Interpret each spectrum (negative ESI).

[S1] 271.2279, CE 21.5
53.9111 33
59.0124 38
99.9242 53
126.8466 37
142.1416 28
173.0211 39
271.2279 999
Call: Best ion formula, uncertain: C16H31O3-. A better scan would help confirm this. Retention time: 4.8 min.

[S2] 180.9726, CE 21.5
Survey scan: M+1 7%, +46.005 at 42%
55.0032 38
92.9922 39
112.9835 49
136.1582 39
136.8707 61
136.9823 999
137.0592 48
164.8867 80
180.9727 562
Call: Reads as inorganic or metal-containing ion. Retention time: 4.8 min.

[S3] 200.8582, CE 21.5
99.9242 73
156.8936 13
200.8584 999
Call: Reads as inorganic or metal-containing ion. A better scan would help confirm this. Retention time: 4.9 min.

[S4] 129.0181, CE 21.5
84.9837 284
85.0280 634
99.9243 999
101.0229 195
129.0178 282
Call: Reads as inorganic or metal-containing ion. The spectrum may be mixed. Retention time: 4.9 min.

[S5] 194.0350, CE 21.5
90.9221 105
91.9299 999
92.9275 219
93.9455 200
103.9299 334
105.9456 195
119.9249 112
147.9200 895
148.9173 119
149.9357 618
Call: Reads as inorganic or metal-containing ion. The spectrum may be mixed. Retention time: 4.8 min.

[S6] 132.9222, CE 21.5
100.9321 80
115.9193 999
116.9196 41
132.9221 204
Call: Reads as inorganic or metal-containing ion. A better scan would help confirm this. Retention time: 4.8 min.

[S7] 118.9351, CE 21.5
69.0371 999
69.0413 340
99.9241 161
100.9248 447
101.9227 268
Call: Reads as inorganic or metal-containing ion. The spectrum may be mixed. Retention time: 4.9 min.

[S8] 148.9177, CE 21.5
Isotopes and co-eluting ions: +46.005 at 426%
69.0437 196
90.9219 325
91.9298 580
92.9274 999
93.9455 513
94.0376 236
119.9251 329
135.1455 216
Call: Reads as inorganic or metal-containing ion. Retention time: 4.8 min.

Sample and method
Sample origin: Solanum lycopersicum
Acquired on: Thermo Q Exactive Plus Orbitrap
Run details: strain: Moneymaker; material: roots; method: C30 reversed phase, negative mode; extract: isopropanol/chloroform/methanol lipid extraction; treatment: hypoxia (48 h waterlogging); chromatography: Reversed phase; Thermo Accucore C30 (150 x 2.1mm,2.6um)
Dataset: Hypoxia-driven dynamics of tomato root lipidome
